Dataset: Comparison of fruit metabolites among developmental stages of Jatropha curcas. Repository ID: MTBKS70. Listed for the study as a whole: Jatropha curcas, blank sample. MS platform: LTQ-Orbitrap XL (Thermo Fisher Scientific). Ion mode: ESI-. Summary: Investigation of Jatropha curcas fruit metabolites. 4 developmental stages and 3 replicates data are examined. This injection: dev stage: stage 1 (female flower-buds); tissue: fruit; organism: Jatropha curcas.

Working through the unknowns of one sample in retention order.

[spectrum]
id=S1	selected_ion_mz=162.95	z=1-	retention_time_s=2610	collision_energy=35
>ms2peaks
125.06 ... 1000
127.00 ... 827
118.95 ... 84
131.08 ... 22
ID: Best ion formula, uncertain: C6H3Cl2O-. What was isolated is the M+2 isotope of that ion.

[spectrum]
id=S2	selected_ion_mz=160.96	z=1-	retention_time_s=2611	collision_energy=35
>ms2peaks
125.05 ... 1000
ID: The ion is C6H3Cl2O-. A better scan would help confirm this.

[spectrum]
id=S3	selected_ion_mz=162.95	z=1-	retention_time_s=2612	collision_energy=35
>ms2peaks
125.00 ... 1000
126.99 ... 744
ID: Best ion formula, uncertain: C6H3Cl2O-. What was isolated is the M+2 isotope of that ion.

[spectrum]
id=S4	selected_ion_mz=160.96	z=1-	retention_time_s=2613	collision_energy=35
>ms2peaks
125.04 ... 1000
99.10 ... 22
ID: The ion is C6H3Cl2O-. A better scan would help confirm this.

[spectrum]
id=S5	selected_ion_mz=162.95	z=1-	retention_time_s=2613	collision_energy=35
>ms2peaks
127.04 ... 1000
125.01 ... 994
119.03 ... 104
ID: Best ion formula, uncertain: C6H3Cl2O-. What was isolated is the M+2 isotope of that ion.

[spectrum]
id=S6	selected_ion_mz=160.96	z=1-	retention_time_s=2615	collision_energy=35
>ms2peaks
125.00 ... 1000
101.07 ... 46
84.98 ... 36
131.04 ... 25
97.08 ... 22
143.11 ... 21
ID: The ion is C6H3Cl2O-. A better scan would help confirm this.

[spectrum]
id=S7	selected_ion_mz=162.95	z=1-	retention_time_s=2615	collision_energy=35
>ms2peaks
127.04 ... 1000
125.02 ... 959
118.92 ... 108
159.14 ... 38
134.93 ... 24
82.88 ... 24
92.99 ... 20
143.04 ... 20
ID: Best ion formula, uncertain: C6H3Cl2O-. What was isolated is the M+2 isotope of that ion.

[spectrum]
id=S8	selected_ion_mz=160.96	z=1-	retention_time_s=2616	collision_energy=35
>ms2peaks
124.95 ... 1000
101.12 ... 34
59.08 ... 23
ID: Best ion formula, uncertain: C6H3Cl2O-. Possibly formed in the source.

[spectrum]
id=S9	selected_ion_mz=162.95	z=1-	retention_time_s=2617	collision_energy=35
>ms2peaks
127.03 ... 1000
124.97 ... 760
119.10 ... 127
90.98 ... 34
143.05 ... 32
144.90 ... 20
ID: Best ion formula, uncertain: C6H3Cl2O-. What was isolated is the M+2 isotope of that ion.

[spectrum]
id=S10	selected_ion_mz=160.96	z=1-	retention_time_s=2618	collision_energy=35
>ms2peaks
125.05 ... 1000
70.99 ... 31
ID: The ion is C6H3Cl2O-. A better scan would help confirm this.

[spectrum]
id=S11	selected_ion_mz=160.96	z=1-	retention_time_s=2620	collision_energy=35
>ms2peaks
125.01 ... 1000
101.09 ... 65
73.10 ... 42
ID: The ion is C6H3Cl2O-. A better scan would help confirm this.

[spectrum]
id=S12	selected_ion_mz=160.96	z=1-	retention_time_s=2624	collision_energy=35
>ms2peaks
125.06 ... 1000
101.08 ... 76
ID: The ion is C6H3Cl2O-. A better scan would help confirm this.

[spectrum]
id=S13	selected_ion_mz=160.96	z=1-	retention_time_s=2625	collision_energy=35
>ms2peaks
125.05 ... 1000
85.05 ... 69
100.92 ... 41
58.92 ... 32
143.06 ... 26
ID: The ion is C6H3Cl2O-. A better scan would help confirm this.

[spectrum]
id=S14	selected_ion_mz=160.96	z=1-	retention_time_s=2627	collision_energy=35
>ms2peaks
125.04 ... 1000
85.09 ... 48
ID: The ion is C6H3Cl2O-. A better scan would help confirm this.

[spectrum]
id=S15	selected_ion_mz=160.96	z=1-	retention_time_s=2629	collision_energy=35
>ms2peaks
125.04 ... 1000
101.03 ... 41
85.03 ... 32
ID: The ion is C6H3Cl2O-. A better scan would help confirm this.

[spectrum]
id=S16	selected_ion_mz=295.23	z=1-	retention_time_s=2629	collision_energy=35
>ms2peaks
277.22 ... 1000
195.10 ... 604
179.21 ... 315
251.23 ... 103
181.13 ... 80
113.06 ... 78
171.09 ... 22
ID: Best ion formula, uncertain: C18H31O3-.

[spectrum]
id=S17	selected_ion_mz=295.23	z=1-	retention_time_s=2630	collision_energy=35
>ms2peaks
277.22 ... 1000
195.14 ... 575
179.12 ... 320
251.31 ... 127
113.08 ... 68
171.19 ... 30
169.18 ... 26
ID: Tentatively the lipid FA 18:2;O (C18H32O3, [M-H]-).

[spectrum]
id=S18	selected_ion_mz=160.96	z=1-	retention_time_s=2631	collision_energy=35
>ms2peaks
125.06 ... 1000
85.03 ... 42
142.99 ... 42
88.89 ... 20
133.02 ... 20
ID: Best ion formula, uncertain: C6H3Cl2O-. A better scan would help confirm this.

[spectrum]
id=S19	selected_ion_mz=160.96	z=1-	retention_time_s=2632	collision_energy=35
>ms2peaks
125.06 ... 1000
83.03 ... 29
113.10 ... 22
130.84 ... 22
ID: Best ion formula, uncertain: C6H3Cl2O-. A better scan would help confirm this.

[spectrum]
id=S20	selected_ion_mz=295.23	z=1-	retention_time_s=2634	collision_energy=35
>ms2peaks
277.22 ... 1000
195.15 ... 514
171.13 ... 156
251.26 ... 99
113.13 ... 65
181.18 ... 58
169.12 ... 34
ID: Best ion formula, uncertain: C18H31O3-. Estimated probability 0.65.

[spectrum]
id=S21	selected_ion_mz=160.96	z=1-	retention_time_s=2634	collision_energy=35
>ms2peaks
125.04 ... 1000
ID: Best ion formula, uncertain: C6H3Cl2O-. A better scan would help confirm this.

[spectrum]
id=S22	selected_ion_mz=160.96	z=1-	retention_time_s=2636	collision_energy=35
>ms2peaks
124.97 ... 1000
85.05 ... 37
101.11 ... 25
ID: Best ion formula, uncertain: C6H3Cl2O-. Possibly formed in the source.

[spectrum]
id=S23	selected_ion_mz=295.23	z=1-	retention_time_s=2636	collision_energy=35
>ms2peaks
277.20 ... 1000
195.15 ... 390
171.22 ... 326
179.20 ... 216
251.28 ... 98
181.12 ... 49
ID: Best ion formula, uncertain: C18H31O3-. A better scan would help confirm this.

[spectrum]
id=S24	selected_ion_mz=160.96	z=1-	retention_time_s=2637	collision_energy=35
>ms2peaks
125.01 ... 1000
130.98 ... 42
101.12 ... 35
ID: Best ion formula, uncertain: C6H3Cl2O-. A better scan would help confirm this.

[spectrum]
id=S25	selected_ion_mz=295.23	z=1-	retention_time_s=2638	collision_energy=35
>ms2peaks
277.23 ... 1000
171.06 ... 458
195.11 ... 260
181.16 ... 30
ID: Best ion formula, uncertain: C18H31O3-. A better scan would help confirm this.

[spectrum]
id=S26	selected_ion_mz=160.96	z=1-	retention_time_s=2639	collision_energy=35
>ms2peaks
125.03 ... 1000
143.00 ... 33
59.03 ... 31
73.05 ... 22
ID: Best ion formula, uncertain: C6H3Cl2O-. A better scan would help confirm this.

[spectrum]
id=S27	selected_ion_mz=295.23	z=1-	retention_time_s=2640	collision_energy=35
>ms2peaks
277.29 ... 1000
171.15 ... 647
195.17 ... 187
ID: Best ion formula, uncertain: C18H31O3-. A better scan would help confirm this.

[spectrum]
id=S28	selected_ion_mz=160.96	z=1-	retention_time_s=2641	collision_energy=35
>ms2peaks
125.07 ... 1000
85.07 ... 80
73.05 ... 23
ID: Best ion formula, uncertain: C6H3Cl2O-. A better scan would help confirm this.

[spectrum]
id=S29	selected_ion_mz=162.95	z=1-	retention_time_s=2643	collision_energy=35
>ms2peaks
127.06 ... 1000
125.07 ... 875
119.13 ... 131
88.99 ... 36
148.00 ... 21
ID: Best ion formula, uncertain: C6H3Cl2O-. What was isolated is the M+2 isotope of that ion.

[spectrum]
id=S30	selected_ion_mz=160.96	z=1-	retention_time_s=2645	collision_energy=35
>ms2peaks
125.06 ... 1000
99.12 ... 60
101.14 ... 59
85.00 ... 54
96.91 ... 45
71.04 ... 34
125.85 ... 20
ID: The ion is C6H3Cl2O-. A better scan would help confirm this.

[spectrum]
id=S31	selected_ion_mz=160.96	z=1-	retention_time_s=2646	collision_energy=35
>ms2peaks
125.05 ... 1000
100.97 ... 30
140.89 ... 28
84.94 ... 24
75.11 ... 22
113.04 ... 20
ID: The ion is C6H3Cl2O-. A better scan would help confirm this.

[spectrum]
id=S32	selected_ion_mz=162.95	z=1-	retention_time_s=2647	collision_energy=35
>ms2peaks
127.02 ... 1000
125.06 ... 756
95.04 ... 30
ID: Best ion formula, uncertain: C6H3Cl2O-. What was isolated is the M+2 isotope of that ion.

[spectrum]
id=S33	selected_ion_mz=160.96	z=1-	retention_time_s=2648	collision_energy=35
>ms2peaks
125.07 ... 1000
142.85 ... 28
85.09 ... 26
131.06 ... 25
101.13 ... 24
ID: The ion is C6H3Cl2O-. A better scan would help confirm this.

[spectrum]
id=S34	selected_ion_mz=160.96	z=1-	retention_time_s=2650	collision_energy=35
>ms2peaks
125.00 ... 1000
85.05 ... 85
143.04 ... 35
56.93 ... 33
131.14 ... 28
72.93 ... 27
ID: The ion is C6H3Cl2O-. A better scan would help confirm this.
